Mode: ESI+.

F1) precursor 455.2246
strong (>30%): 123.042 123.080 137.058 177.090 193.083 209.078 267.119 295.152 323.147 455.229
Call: Likely formula C21H36O9 ([M+Na]+, ion C21H36NaO9+). Confidence 0.88. RT 486 s.
Assigned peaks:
- 123.042 C5H8NaO2+
- 123.080 C8H11O+
- 193.083 C9H14NaO3+
- 209.078 C9H14NaO4+
- 267.119 C12H20NaO5+ loss of C9H16O4
- 323.147 C15H24NaO6+ loss of C6H12O3
- 455.229 C21H36NaO9+ (precursor)

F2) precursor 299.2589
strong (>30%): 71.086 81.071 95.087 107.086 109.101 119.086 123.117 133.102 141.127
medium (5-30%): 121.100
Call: [M+H]+ of C18H34O3; best candidate, uncertain: 10-Oxooctadecanoic acid, CCCCCCCCC(=O)CCCCCCCCC(=O)O. Confidence 0.65. RT 464 s.
Assigned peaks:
- 71.086 C5H11+
- 81.071 C6H9+
- 95.087 C7H11+
- 107.086 C8H11+ loss of C10H24O3
- 109.101 C8H13+ loss of C10H22O3
- 119.086 C9H11+ loss of C9H24O3
- 121.100 C9H13+ loss of C9H22O3
- 123.117 C9H15+ loss of C9H20O3
- 133.102 C10H13+ loss of C8H22O3
- 141.127 C9H17O+ loss of C9H18O2
Structure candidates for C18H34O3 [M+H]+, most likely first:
- 10-Oxooctadecanoic acid, CCCCCCCCC(=O)CCCCCCCCC(=O)O (0.65)
- none of these (0.35)

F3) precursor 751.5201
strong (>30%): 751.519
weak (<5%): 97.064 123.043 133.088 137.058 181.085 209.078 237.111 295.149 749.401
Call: Ion formula probably C37H76NaO13+. This ion alone may not settle the call. Confidence 0.60. RT 456 s.
Assigned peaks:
- 97.064 C6H9O+
- 751.519 C37H76NaO13+ (precursor)

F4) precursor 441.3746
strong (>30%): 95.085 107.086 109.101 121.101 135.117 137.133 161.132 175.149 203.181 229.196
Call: The ion is C30H49O2+. A better scan would help confirm this. Confidence 0.97. RT 455 s.
Assigned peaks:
- 95.085 C7H11+
- 107.086 C8H11+
- 109.101 C8H13+
- 121.101 C9H13+
- 135.117 C10H15+
- 137.133 C10H17+
- 161.132 C12H17+
- 175.149 C13H19+
- 203.181 C15H23+
- 229.196 C17H25+

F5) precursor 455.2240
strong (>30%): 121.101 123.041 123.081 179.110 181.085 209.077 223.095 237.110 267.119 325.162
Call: Likely formula C21H36O9 ([M+Na]+, ion C21H36NaO9+). A better scan would help confirm this. Confidence 0.82. RT 490 s.
Assigned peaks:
- 121.101 C9H13+
- 123.041 C5H8NaO2+
- 123.081 C8H11O+
- 209.077 C9H14NaO4+
- 237.110 C11H18NaO4+
- 267.119 C12H20NaO5+ loss of C9H16O4

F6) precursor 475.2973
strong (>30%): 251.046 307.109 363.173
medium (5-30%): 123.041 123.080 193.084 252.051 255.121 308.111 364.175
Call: Likely formula C28H43O4P ([M+H]+, ion C28H44O4P+). Confidence 0.87. RT 502 s.
Assigned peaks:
- 123.080 C8H11O+
- 251.046 C12H12O4P+
- 307.109 C16H20O4P+ loss of C12H24
- 363.173 C20H28O4P+ loss of C8H16
Structure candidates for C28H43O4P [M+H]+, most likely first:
- bis(2,4-ditert-butylphenyl) hydrogen phosphate, CC(C)(C)c1ccc(OP(=O)(O)Oc2ccc(C(C)(C)C)cc2C(C)(C)C)c(C(C)(C)C)c1 (0.44)
- bis(2,6-ditert-butylphenyl) hydrogen phosphate, CC(C)(C)c1cccc(C(C)(C)C)c1OP(=O)(O)Oc1c(C(C)(C)C)cccc1C(C)(C)C (0.07)
- bis(4-tert-butylphenyl) 2-ethylhexyl phosphate, CCCCC(CC)COP(=O)(Oc1ccc(C(C)(C)C)cc1)Oc1ccc(C(C)(C)C)cc1 (0.04)
- CC(C)(C)CC(C)(C)c1ccc(OP(=O)(O)Oc2ccc(C(C)(C)CC(C)(C)C)cc2)cc1 (0.03)
- none of these (0.42)

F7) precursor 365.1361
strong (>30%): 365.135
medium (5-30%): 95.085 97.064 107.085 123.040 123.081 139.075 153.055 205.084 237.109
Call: Ion formula probably C20H22NaO5+. Confidence 0.54. RT 417 s.
Assigned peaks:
- 95.085 C7H11+
- 107.085 C8H11+
- 123.040 C5H8NaO2+
- 123.081 C8H11O+
- 139.075 C8H11O2+
- 153.055 C8H9O3+
- 205.084 C10H14NaO3+ loss of C10H8O2
- 365.135 C20H22NaO5+ (precursor)
Structure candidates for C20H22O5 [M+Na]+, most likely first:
- CCOc1cc2c(cc1OCC)C(c1ccc(OC)cc1)OC(=O)C2 (0.05)
- COc1ccc(C2CC(=O)c3c(oc(C(=O)OC(C)C)c3C)C2)cc1 (0.05)
- none of these (0.90)

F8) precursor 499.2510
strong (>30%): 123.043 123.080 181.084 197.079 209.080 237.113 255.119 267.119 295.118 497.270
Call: No annotation. RT 476 s.

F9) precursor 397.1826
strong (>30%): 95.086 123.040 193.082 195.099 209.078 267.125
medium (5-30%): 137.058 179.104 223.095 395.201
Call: By mass alone: 95.086 C7H11+. RT 481 s.

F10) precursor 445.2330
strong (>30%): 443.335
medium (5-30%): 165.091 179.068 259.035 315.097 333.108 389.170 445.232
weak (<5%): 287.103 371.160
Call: Likely formula C20H39O7P ([M+Na]+, ion C20H39NaO7P+). Some main peaks are unassigned, so the spectrum may be mixed. RT 471 s.

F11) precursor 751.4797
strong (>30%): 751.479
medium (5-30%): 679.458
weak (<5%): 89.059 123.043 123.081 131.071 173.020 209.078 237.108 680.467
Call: By mass alone: 89.059 C4H9O2+. RT 397 s.

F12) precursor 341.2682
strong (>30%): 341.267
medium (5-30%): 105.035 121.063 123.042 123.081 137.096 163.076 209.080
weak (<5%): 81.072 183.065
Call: Ion formula probably C20H37O4+. A better scan would help confirm this. Confidence 0.73. RT 445 s.
Assigned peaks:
- 105.035 C7H5O+
- 121.063 C8H9O+
- 123.081 C8H11O+
- 137.096 C9H13O+
- 163.076 C10H11O2+ loss of C10H26O2
- 341.267 C20H37O4+ (precursor)

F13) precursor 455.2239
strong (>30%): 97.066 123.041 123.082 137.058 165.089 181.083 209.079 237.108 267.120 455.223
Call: Likely formula C21H36O9 ([M+Na]+, ion C21H36NaO9+). A better scan would help confirm this. Confidence 0.78. RT 489 s.
Assigned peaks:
- 97.066 C6H9O+
- 123.041 C5H8NaO2+
- 123.082 C8H11O+
- 137.058 C6H10NaO2+
- 165.089 C8H14NaO2+
- 181.083 C8H14NaO3+
- 209.079 C9H14NaO4+
- 237.108 C11H18NaO4+
- 455.223 C21H36NaO9+ (precursor)

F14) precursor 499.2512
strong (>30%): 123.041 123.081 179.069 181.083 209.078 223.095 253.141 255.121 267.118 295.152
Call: No annotation. RT 478 s.

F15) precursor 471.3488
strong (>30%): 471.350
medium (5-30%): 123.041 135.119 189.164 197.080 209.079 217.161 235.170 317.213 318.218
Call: [M+H]+ of C30H46O4; best candidate, uncertain: enoxolone, CC1(C(=O)O)CCC2(C)CCC3(C)C(=CC(=O)C4C5(C)CCC(O)C(C)(C)C5CCC43C)C2C1. Confidence 0.64. RT 438 s.
Assigned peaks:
- 189.164 C14H21+
- 197.080 C10H13O4+
- 217.161 C15H21O+
- 235.170 C15H23O2+
- 317.213 C20H29O3+ loss of C10H18O
- 471.350 C30H47O4+ (precursor)
Structure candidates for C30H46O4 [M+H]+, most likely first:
- enoxolone, CC1(C(=O)O)CCC2(C)CCC3(C)C(=CC(=O)C4C5(C)CCC(O)C(C)(C)C5CCC43C)C2C1 (0.64)
- Obtusilin, CC1CCC2(C(=O)O)CCC3(C)C(=CC(=O)C4C5(C)CCC(O)C(C)(C)C5CCC43C)C2C1C (0.07)
- CC1(C(=O)O)CCC2(C)CCC3(C)C(C(=O)C=C4C5(C)CCC(O)C(C)(C)C5CCC43C)C2C1 (0.06)
- CC1(C)CCC2(C(=O)O)CCC3(C)C(C(=O)C=C4C5(C)CCC(O)C(C)(C)C5CCC43C)C2C1 (0.05)
- CC1(OC=O)CCC2(C)CCC3(C)C(=CC(=O)C4C5(C)CCC(O)C(C)(C)C5CCC43C)C2C1 (0.04)
- none of these (0.14)

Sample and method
Species: Homo sapiens
Instrument: maXis
This injection: method: C18 RP-UHPLC, positive ESI, Bruker maXis Impact HD; extract: 90% ethanol, resuspended in 50% methanol; material: feces (swab extract)
Project: feeding study
Tags: human, fecal, swab wash test
